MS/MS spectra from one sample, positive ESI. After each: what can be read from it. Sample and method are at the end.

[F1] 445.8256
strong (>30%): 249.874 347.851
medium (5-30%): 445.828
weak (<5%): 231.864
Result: Likely inorganic or metal-containing ion. (p = 0.80). Retention time: 1.0 min.

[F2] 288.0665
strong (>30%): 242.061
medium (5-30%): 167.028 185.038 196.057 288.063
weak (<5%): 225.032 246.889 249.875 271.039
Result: The ion is C10H14N3O5S+. This scan alone may not settle the call. Retention time: 1.1 min.

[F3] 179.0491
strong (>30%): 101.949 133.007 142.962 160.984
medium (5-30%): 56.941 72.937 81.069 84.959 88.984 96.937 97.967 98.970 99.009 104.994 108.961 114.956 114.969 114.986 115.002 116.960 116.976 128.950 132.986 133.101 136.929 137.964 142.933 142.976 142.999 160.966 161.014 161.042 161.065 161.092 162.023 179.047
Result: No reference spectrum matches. No formula scored well. Neutral losses: NH3 to 162.023, C2H6O to 133.007. Retention time: 1.8 min.

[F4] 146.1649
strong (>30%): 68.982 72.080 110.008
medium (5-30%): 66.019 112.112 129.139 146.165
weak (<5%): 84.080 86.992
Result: The ion is C7H20N3+. This scan alone may not settle the call. Much of the strong signal is not assigned to this ion. Retention time: 0.8 min.

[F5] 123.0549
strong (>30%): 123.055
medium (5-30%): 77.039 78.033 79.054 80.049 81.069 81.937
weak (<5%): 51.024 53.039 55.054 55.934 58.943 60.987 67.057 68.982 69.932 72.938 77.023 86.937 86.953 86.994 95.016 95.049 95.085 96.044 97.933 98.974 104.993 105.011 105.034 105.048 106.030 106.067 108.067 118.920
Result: Likely formula C6H6N2O ([M+H]+, ion C6H7N2O+). Retention time: 2.2 min.

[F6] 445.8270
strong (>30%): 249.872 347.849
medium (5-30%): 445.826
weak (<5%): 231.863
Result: Likely inorganic or metal-containing ion. (p = 0.80). Retention time: 1.0 min.

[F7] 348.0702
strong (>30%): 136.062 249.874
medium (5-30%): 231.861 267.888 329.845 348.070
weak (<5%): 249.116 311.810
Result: The ion is C10H15N5O7P+. Much of the strong signal is not assigned to this ion. Retention time: 1.1 min.

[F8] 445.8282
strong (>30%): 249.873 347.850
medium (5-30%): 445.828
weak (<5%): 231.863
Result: Likely inorganic or metal-containing ion. (p = 0.80). Retention time: 1.2 min.

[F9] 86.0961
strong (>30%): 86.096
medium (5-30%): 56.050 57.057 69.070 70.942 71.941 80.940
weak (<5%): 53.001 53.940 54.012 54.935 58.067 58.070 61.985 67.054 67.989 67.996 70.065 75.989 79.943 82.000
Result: Likely formula C5H11N ([M+H]+, ion C5H12N+). (p = 0.89). Retention time: 2.7 min.
Assigned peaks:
- 56.050 C3H6N+ (loss of C2H6)
- 69.070 C5H9+ (loss of NH3)
- 70.065 C4H8N+ (loss of CH4)
- 86.096 C5H12N+ precursor
Ranked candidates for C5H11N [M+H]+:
- Piperidine, C1CCNCC1: 33%
- Cyclopentylamine, NC1CCCC1: 10%
- pentan-2-imine, CCCC(C)=N: 6%
- 1,2-dimethylcyclopropan-1-amine, CC1CC1(C)N: 4%
- something else: 47%

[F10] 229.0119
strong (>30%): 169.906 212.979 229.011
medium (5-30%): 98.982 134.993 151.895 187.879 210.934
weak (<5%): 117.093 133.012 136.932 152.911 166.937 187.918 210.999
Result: Likely inorganic or metal-containing ion. (p = 0.80). Retention time: 1.0 min.

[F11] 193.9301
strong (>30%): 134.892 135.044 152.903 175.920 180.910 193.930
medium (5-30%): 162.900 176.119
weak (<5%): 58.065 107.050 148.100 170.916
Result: Likely inorganic or metal-containing ion. (p = 0.80). Retention time: 1.1 min.

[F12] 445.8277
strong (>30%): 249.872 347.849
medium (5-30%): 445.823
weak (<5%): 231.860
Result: Likely inorganic or metal-containing ion. (p = 0.80). Retention time: 1.1 min.

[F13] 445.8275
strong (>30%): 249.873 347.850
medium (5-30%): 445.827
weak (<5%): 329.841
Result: Likely inorganic or metal-containing ion. (p = 0.80). Retention time: 1.2 min.

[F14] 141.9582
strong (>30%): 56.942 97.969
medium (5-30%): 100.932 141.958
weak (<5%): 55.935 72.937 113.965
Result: Likely inorganic or metal-containing ion. (p = 0.80). Retention time: 1.2 min.

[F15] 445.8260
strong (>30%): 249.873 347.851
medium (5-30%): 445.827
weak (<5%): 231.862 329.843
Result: Likely inorganic or metal-containing ion. (p = 0.80). Retention time: 1.1 min.

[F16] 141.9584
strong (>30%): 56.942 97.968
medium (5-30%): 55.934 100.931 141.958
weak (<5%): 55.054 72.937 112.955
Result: Likely inorganic or metal-containing ion. (p = 0.80). Retention time: 1.3 min.

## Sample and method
Sample origin: Escherichia coli
Acquired on: TripleTOF 6600
Time: 5 h (logarithmic phase)
Strain: W3110
Dataset: Multi-omics of E coli W3110 microbeMASST submission
